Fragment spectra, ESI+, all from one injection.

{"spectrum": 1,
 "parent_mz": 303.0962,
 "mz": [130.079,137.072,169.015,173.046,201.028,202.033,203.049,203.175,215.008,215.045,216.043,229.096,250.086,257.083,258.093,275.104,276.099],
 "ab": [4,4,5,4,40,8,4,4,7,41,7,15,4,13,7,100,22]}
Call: Precursor loses CO to 275.104, C2H2O3 to 229.096. Retention time: 3.6 min.

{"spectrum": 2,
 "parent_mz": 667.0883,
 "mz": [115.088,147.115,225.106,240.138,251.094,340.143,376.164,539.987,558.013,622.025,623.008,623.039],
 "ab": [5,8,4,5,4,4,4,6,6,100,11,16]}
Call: Unassigned. Retention time: 3.6 min.

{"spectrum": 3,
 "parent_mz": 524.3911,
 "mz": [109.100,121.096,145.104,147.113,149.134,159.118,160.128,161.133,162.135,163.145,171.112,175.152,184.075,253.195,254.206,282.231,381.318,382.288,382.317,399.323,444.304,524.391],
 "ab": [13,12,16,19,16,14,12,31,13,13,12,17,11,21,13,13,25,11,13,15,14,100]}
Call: By mass alone: 161.133 C12H17+, 149.134 C11H17+, 121.096 C4H13N2O2+. Retention time: 3.6 min.

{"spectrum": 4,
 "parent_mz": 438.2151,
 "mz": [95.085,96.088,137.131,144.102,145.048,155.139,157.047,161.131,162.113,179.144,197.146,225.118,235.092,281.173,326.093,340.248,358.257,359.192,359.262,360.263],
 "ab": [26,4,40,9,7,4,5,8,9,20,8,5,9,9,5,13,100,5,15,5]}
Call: Tentative composition C22H32NO8+. This ion alone may not settle the call. Much of the strong signal is not assigned to this ion. Retention time: 3.6 min.

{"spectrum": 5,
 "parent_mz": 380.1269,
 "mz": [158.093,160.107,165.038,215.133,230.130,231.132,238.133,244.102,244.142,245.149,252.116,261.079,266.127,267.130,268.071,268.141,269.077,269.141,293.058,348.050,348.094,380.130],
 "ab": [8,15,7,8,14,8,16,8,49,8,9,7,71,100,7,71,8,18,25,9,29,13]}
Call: Ranked ion formulas (unconfirmed): C17H22N3O5S+ 0.33. Retention time: 3.8 min.

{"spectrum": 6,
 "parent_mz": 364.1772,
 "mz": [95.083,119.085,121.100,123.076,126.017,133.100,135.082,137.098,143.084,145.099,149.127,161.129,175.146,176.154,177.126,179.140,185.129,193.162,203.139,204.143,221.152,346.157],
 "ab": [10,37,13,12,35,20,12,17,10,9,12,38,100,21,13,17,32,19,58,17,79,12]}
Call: By mass alone: 149.127 C6H17N2O2+. Retention time: 3.9 min.

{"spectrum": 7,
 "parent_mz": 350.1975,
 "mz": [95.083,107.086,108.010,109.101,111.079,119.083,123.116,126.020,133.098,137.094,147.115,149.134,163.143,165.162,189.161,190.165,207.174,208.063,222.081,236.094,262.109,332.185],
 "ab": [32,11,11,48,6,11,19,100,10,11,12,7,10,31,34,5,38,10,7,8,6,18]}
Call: Tentative composition C16H32NO5S+. Class: Fatty Acyls. (p = 0.78). Retention time: 3.9 min.
Assigned peaks: 107.086 = C8H11+; 108.010 = C2H6NO2S+; 109.101 = C8H13+; 111.079 = C7H11O+; 123.116 = C9H15+; 126.020 = C5H4NO3+; 147.115 = C11H15+; 149.134 = C11H17+; 207.174 = C14H23O+ loss of C2H9NO4S; 208.063 = C7H14NO4S+ loss of C9H18O; 222.081 = C8H16NO4S+ loss of C8H16O; 236.094 = C9H18NO4S+ loss of C7H14O; 262.109 = C11H20NO4S+ loss of C5H12O

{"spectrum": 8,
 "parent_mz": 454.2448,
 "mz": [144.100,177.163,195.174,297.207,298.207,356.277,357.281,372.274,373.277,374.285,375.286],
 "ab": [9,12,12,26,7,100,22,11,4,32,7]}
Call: Ranked ion formulas (unconfirmed): C20H42NO6P2+ 0.09. Retention time: 4.0 min.

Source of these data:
Source given for the study: animalia
Acquired on: maXis
Preparation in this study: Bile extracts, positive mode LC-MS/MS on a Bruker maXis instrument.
Method: positive mode LC-MS/MS, maXis
Material: bile
Study: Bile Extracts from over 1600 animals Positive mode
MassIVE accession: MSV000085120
